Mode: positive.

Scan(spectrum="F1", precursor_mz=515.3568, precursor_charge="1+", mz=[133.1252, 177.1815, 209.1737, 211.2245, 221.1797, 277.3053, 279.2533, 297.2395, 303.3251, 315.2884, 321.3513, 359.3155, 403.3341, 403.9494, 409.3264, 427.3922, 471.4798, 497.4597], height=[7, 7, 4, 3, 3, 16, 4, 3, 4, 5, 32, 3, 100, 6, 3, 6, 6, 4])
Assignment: Composition C28H51O8+; not identified further. A better scan would help confirm this. Some main peaks are unassigned, so the spectrum may be mixed. RT 14.7 min.

Scan(spectrum="F2", precursor_mz=1030.6882, precursor_charge="1+", mz=[117.0910, 121.0648, 131.0703, 133.0859, 135.0807, 147.0804, 149.0960, 163.1115, 165.0910, 175.0969, 177.1121, 191.1067, 193.1221, 247.2056, 261.2210, 273.2208, 289.2535, 291.2319], height=[8, 19, 13, 100, 6, 20, 10, 7, 11, 8, 19, 4, 5, 72, 4, 6, 4, 62], assignment=["C6H13O2+", "C8H9O+", "C6H11O3+", "C6H13O3+", "C9H11O+", "C10H11O+", "C10H13O+", "C11H15O+", "C10H13O2+", "C8H15O4+", "C8H17O4+", "C12H15O2+", "C12H17O2+", "C17H27O+", "", "C19H29O+", "C20H33O+", "C19H31O2+"])
Assignment: Tentatively CCCCCCCCCc1ccc(OCCOCCOCCOCCOCCOCCOCCOCCOCCOCCOCCOCCOCCOCCOCCOCCOCCOCCO)cc1 (C51H96O19, [M+NH4]+). RT 15.0 min.
Possible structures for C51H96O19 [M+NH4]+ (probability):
  CCCCCCCCCc1ccc(OCCOCCOCCOCCOCCOCCOCCOCCOCCOCCOCCOCCOCCOCCOCCOCCOCCOCCO)cc1, p=0.68
  none of these, p=0.32

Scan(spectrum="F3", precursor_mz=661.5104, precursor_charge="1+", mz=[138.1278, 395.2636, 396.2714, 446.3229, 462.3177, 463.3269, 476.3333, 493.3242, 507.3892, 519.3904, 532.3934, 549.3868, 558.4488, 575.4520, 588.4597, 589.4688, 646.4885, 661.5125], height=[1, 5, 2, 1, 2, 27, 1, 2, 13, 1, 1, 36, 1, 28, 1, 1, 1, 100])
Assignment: Likely inorganic or metal-containing ion. A better scan would help confirm this. RT 15.0 min.

Scan(spectrum="F4", precursor_mz=488.3578, precursor_charge="1+", mz=[121.0649, 133.0860, 147.0806, 149.0964, 165.0912, 167.1071, 177.1123, 191.1069, 209.1174, 233.1902, 253.1433, 259.2062, 271.1543, 277.2166, 315.1804, 321.2425, 359.2068, 471.3322], height=[44, 100, 12, 3, 69, 3, 25, 4, 30, 33, 3, 3, 10, 80, 10, 8, 81, 20], assignment=["C8H9O+", "", "C10H11O+", "", "C10H13O2+", "", "", "C12H15O2+", "C12H17O3+", "C16H25O+", "", "", "C14H23O5+", "", "C16H27O6+", "", "C18H31O7+", "C26H47O7+ (NH3 lost)"])
Assignment: Likely CC(C)(C)CC(C)(C)c1ccc(OCCOCCOCCOCCOCCOCCO)cc1 (C26H46O7, [M+NH4]+). Class: Benzene and substituted derivatives. RT 14.8 min.
Possible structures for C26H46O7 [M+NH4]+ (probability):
  CC(C)(C)CC(C)(C)c1ccc(OCCOCCOCCOCCOCCOCCO)cc1, p=0.73
  none of these, p=0.27

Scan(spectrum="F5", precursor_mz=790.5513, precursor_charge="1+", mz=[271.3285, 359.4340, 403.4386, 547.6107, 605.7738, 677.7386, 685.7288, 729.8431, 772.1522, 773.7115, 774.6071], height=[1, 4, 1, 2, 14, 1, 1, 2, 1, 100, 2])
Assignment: Composition C38H80NO15+; not identified further. A better scan would help confirm this. Some main peaks are unassigned, so the spectrum may be mixed. RT 15.0 min.

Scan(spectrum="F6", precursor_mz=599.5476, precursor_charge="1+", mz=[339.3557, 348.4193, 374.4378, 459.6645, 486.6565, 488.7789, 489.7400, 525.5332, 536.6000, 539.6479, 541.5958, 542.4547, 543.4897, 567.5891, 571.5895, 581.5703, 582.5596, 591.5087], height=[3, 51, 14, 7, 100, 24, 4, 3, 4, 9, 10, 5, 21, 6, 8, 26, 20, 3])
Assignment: Likely inorganic or metal-containing ion. RT 14.8 min.

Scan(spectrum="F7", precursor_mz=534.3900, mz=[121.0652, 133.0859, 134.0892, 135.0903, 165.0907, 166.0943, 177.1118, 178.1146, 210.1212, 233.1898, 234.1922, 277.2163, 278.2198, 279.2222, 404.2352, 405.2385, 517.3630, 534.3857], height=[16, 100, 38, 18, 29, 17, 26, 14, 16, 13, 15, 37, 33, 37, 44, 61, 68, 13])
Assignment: Ranked ion formulas (unconfirmed): C30H52N3O5+ 0.49. Mass differences fit NH3 to 517.3630. By mass alone: 133.0859 C6H13O3+, 121.0652 C8H9O+. Commonly read as 133.0859 (polyethylene glycol unit), though other structures fit. RT 15.0 min.

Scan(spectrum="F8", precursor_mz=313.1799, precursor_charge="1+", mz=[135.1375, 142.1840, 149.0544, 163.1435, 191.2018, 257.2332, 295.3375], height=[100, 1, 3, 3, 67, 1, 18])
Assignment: Composition C20H25O3+; not identified further. A better scan would help confirm this. Some main peaks are unassigned, so the spectrum may be mixed. RT 14.6 min.

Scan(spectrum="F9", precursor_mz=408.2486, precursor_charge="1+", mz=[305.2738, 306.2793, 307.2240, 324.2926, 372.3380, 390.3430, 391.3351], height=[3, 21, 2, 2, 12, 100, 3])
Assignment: Ion formula probably C21H34N3O5+. A better scan would help confirm this. Some main peaks are unassigned, so the spectrum may be mixed. RT 14.6 min.

Scan(spectrum="F10", precursor_mz=532.3846, precursor_charge="1+", mz=[121.0648, 131.0703, 133.0859, 147.0805, 165.0910, 177.1121, 191.1067, 209.1172, 211.1330, 221.1383, 233.1900, 259.2057, 277.2164, 315.1801, 321.2423, 359.2065, 403.2325, 515.3578], height=[31, 3, 100, 12, 48, 28, 5, 24, 3, 4, 39, 5, 80, 6, 11, 5, 31, 13], assignment=["C8H9O+", "", "", "C10H11O+", "C10H13O2+", "", "C12H15O2+", "C12H17O3+", "", "", "C16H25O+", "C18H27O+", "C18H29O2+", "C16H27O6+", "", "C18H31O7+", "C20H35O8+", "C28H51O8+ (NH3 lost)"])
Assignment: Likely CC(C)(C)CC(C)(C)c1ccc(OCCOCCOCCOCCOCCOCCOCCO)cc1 (C28H50O8, [M+NH4]+). RT 14.5 min.
Possible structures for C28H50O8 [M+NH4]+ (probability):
  CC(C)(C)CC(C)(C)c1ccc(OCCOCCOCCOCCOCCOCCOCCO)cc1, p=0.74
  none of these, p=0.26

Scan(spectrum="F11", precursor_mz=834.5774, precursor_charge="1+", mz=[133.0859, 177.1120, 227.2007, 271.2272], height=[12, 2, 100, 1], assignment=["C6H13O3+", "", "C14H27O2+", ""])
Assignment: Tentatively CCCCCCCCCCCC(=O)OCCOCCOCCOCCOCCOCCOCCOCCOCCOCCOCCOCCOCCOCCO or a related isomer (C40H80O16, [M+NH4]+). RT 14.9 min.
Possible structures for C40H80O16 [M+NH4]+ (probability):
  CCCCCCCCCCCC(=O)OCCOCCOCCOCCOCCOCCOCCOCCOCCOCCOCCOCCOCCOCCO, p=0.51
  none of these, p=0.49

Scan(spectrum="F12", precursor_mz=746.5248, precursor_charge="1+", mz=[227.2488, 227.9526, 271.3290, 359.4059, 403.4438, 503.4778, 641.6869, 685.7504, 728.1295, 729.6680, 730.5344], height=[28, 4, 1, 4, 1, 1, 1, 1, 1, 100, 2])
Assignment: Ion formula probably C36H76NO14+. A better scan would help confirm this. Some main peaks are unassigned, so the spectrum may be mixed. RT 15.2 min.

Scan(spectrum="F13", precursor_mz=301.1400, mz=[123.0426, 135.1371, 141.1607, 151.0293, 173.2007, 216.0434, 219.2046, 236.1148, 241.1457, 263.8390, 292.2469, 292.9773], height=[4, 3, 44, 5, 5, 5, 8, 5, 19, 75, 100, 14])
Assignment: Ion formula probably C16H22NaO4+. A better scan would help confirm this. RT 14.8 min.

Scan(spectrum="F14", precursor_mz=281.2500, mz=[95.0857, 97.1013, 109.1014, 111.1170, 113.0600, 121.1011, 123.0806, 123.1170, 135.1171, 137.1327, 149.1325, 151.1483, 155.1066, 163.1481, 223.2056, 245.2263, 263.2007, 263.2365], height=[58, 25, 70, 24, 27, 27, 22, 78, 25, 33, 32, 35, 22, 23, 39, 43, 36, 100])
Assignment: No confident match or formula. RT 14.3 min.

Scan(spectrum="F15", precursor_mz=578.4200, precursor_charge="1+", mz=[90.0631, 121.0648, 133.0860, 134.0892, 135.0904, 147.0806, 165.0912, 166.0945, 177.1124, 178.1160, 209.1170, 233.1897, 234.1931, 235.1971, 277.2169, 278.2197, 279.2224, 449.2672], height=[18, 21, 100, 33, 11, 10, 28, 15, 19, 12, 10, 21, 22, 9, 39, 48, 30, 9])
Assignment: By mass alone: 133.0860 C6H13O3+, 121.0648 C8H9O+. Commonly read as 133.0860 (polyethylene glycol unit), though other structures fit. RT 14.4 min.

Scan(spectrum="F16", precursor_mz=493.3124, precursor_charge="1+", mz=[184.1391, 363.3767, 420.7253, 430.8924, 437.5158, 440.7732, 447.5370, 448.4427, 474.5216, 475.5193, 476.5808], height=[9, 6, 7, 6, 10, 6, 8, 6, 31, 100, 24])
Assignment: Composition C26H46NaO7+; not identified further. Another ion of the same compound would help confirm this. RT 15.0 min.

Scan(spectrum="F17", precursor_mz=1074.7131, precursor_charge="1+", mz=[117.0908, 121.0647, 131.0701, 133.0858, 135.0802, 147.0803, 149.0959, 163.1114, 165.0909, 175.0962, 177.1120, 191.1070, 193.1232, 247.2055, 261.2216, 273.2213, 289.2518, 291.2318], height=[6, 19, 14, 100, 4, 18, 12, 7, 12, 7, 18, 4, 4, 69, 5, 7, 4, 59], assignment=["C6H13O2+", "C8H9O+", "C6H11O3+", "C6H13O3+", "C9H11O+", "C10H11O+", "C10H13O+", "C11H15O+", "C10H13O2+", "C8H15O4+", "C8H17O4+", "", "C12H17O2+", "C17H27O+", "C18H29O+", "C19H29O+", "C20H33O+", "C19H31O2+"])
Assignment: Ion formula probably C53H104NO20+. RT 14.9 min.
Possible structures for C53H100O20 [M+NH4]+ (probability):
  CCCCCCCCCc1ccc(OCCOCCOCCOCCOCCOCCOCCOCCOCCOCCOCCOCCOCCOCCOCCOCCOCCOCCOCCO)cc1, p=0.44
  none of these, p=0.56

Scan(spectrum="F18", precursor_mz=471.3310, precursor_charge="1+", mz=[93.0700, 121.0649, 133.0860, 147.0805, 149.0962, 163.1116, 165.0911, 167.1070, 177.1122, 191.1069, 209.1173, 233.1902, 259.2057, 271.1542, 277.2166, 315.1805, 321.2420, 359.2065], height=[4, 86, 100, 23, 5, 3, 83, 3, 18, 3, 26, 63, 3, 6, 81, 5, 2, 18], assignment=["C7H9+", "C8H9O+", "", "C10H11O+", "C10H13O+", "", "C10H13O2+", "", "", "", "C12H17O3+", "C16H25O+", "", "C14H23O5+", "C18H29O2+", "C16H27O6+", "", "C18H31O7+"])
Assignment: Tentatively CC(C)(C)CC(C)(C)c1ccc(OCCOCCOCCOCCOCCOCCO)cc1 (C26H46O7, [M+H]+). Class: Benzene and substituted derivatives. RT 15.0 min.
Possible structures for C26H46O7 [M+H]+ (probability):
  CC(C)(C)CC(C)(C)c1ccc(OCCOCCOCCOCCOCCOCCO)cc1, p=0.67
  none of these, p=0.33

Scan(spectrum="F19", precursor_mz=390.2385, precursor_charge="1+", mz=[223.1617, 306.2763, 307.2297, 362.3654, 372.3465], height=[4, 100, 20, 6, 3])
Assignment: Ion formula probably C21H32N3O4+. Another ion of the same compound would help confirm this. Some main peaks are unassigned, so the spectrum may be mixed. RT 14.4 min.

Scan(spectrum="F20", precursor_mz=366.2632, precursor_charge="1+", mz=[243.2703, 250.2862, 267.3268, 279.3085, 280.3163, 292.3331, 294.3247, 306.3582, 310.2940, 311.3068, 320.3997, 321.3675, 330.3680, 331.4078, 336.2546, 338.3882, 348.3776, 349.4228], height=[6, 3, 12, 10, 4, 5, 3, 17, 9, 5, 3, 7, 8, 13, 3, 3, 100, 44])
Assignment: Ion formula probably C21H36NO4+. Some main peaks are unassigned, so the spectrum may be mixed. RT 14.7 min.

Scan(spectrum="F21", precursor_mz=210.1962, precursor_charge="1+", mz=[96.0810, 98.0965, 113.1073, 126.0987, 138.1277, 148.1121, 149.0237, 149.1200, 150.0268, 150.0910, 150.1276, 153.1386, 164.1062, 168.1374, 192.1360, 193.1699, 205.0774, 210.1958], height=[8, 16, 9, 3, 33, 3, 7, 3, 22, 4, 3, 100, 3, 3, 4, 7, 2, 23], assignment=["C6H10N+", "C6H12N+", "C6H13N2+ (C6H11N lost)", "", "C9H16N+ (C3H8N2 lost)", "", "", "", "", "", "", "C9H17N2+ (C3H7N lost)", "", "", "", "C12H21N2+ (NH3 lost)", "", "C12H24N3+ precursor"])
Assignment: Likely formula C12H23N3 ([M+H]+, ion C12H24N3+). RT 14.6 min.

Scan(spectrum="F22", precursor_mz=444.3311, precursor_charge="1+", mz=[93.0701, 121.0649, 133.0860, 147.0805, 163.1122, 165.0911, 177.1121, 191.1068, 209.1173, 227.1279, 233.1901, 253.1440, 271.1542, 277.2165, 315.1804, 321.2428, 427.3058], height=[1, 37, 57, 6, 1, 47, 10, 2, 23, 8, 16, 1, 7, 31, 100, 3, 11], assignment=["", "C8H9O+", "", "C10H11O+", "", "C10H13O2+", "", "", "C12H17O3+", "C12H19O4+", "C16H25O+", "", "C14H23O5+", "", "C16H27O6+", "", "C24H43O6+ (NH3 lost)"])
Assignment: Likely CC(C)(C)CC(C)(C)c1ccc(OCCOCCOCCOCCOCCO)cc1 (C24H42O6, [M+NH4]+). RT 15.1 min.
Possible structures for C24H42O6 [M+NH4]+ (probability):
  CC(C)(C)CC(C)(C)c1ccc(OCCOCCOCCOCCOCCO)cc1, p=0.75
  none of these, p=0.25

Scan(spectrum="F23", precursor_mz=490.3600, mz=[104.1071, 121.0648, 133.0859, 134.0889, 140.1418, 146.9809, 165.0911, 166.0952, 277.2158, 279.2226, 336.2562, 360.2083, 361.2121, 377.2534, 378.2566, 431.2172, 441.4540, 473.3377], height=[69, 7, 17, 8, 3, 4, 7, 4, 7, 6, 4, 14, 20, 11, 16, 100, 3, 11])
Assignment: By mass alone: 133.0859 C6H13O3+, 121.0648 C8H9O+, 104.1071 C5H14NO+. Commonly read as 133.0859 (polyethylene glycol unit), 104.1071 (choline), though other structures fit. RT 15.1 min.

Scan(spectrum="F24", precursor_mz=205.0859, precursor_charge="1+", mz=[107.0854, 109.1009, 114.0566, 121.1009, 135.0802, 135.1167, 149.0595, 149.1321, 160.9324, 177.0902, 177.1274, 187.1121, 202.2093, 205.0872], height=[21, 18, 18, 73, 30, 32, 41, 46, 17, 38, 22, 20, 18, 100], assignment=["C8H11+ (C4H2O3 lost)", "", "", "C9H13+ (C3O3 lost)", "C9H11O+ (C3H2O2 lost)", "", "C9H9O2+ (C3H4O lost)", "", "", "C11H13O2+ (CO lost)", "", "", "", "C12H13O3+ precursor"])
Assignment: Composition C12H13O3+; not identified further. A better scan would help confirm this. RT 14.5 min.

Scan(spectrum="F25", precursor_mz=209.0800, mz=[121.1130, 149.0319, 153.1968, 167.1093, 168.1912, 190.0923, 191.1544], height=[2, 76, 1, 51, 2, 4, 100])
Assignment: Ion formula probably C11H13O4+. A better scan would help confirm this. Some main peaks are unassigned, so the spectrum may be mixed. RT 14.6 min.

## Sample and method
Organism: Homo sapiens
Acquired on: LTQ Orbitrap Velos
Method: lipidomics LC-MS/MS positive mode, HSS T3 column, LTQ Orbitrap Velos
Material: primary human airway epithelial cells
Treatment: icMERS-CoV infection
Time: 12 h
Title: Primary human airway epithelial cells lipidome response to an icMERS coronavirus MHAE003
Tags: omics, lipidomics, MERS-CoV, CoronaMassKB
